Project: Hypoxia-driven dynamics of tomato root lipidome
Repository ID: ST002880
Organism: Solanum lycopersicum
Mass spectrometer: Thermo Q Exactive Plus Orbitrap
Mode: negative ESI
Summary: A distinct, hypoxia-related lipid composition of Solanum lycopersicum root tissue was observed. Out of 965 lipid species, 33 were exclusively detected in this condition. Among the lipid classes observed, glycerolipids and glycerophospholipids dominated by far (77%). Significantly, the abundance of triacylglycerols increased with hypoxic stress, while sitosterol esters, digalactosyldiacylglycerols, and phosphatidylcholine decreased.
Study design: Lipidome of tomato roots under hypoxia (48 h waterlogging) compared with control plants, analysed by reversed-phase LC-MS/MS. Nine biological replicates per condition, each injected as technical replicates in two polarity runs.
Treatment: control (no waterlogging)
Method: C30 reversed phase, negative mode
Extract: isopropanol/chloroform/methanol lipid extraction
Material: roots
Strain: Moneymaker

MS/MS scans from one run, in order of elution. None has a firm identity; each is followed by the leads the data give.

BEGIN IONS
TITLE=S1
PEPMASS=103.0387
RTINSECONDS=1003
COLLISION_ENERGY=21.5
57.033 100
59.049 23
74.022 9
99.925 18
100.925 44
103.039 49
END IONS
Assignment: Losses from the precursor: CH2O2 to 57.033. Formula: undetermined. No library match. The spectrum may be mixed.

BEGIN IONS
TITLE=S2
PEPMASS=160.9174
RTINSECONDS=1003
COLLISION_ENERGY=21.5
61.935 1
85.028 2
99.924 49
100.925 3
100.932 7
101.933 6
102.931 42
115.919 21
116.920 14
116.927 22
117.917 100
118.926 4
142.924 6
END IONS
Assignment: Reads as inorganic or metal-containing ion. The spectrum may be mixed.

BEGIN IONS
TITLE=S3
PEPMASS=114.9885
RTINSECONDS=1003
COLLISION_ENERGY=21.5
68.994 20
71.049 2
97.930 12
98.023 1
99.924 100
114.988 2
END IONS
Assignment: Reads as inorganic or metal-containing ion. This scan alone may not settle the call. The spectrum may be mixed.

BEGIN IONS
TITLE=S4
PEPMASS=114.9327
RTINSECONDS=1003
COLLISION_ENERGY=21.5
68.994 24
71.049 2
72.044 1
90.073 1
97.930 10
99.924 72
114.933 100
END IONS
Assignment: Reads as inorganic or metal-containing ion. This scan alone may not settle the call.

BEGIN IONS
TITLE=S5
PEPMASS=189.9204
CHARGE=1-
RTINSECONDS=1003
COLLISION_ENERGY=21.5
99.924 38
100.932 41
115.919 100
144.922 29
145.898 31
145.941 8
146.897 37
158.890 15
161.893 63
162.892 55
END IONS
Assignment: Reads as inorganic or metal-containing ion.

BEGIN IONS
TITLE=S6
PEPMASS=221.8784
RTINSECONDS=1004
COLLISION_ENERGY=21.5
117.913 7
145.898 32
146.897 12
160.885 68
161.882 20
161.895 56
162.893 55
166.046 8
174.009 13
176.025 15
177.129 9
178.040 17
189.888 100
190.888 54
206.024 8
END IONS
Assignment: Reads as inorganic or metal-containing ion.

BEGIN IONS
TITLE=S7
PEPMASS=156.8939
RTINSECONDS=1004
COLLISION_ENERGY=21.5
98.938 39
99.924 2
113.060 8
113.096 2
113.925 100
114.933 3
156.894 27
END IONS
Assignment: Reads as inorganic or metal-containing ion. The spectrum may be mixed.

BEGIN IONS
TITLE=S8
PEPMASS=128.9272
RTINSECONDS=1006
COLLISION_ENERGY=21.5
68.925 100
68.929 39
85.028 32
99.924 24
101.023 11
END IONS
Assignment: Reads as inorganic or metal-containing ion. The spectrum may be mixed.

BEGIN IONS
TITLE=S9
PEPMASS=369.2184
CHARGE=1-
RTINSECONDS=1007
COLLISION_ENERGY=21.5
167.139 12
214.150 10
226.850 10
233.166 82 C14H21N2O-
295.182 100 C19H23N2O- (C3H6O2 lost)
END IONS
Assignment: Ion formula probably C22H29N2O3-.

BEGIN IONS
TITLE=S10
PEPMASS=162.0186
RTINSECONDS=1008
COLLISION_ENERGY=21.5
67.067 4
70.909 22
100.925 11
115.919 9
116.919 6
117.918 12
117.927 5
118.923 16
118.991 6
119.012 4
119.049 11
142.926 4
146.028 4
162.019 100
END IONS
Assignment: Reads as inorganic or metal-containing ion.

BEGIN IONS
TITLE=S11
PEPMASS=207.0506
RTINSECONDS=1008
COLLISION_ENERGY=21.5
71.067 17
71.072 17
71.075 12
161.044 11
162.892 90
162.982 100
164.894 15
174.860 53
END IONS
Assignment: Reads as inorganic or metal-containing ion. The spectrum may be mixed.

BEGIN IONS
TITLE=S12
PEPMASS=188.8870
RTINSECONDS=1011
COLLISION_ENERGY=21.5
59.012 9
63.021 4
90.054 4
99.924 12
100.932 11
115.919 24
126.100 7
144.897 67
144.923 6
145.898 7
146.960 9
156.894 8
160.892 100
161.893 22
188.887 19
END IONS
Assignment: Reads as inorganic or metal-containing ion.

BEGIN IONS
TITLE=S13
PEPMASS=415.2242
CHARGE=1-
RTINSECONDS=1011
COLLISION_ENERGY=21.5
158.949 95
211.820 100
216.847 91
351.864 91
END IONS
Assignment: Ion formula probably C23H31N2O5-. Another ion of the same compound would help confirm this. Much of the strong signal is not assigned to this ion.

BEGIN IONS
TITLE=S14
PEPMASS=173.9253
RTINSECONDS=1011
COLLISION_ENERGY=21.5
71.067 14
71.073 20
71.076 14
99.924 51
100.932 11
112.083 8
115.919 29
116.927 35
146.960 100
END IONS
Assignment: Reads as inorganic or metal-containing ion.

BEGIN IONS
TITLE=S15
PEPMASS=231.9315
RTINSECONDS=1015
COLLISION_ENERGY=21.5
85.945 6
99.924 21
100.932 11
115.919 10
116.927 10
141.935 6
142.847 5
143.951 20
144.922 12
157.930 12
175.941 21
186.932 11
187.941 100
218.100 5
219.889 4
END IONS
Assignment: Reads as inorganic or metal-containing ion.

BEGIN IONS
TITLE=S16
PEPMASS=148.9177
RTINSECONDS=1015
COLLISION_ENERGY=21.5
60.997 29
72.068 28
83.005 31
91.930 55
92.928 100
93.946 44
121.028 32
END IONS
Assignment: Reads as inorganic or metal-containing ion. This scan alone may not settle the call.
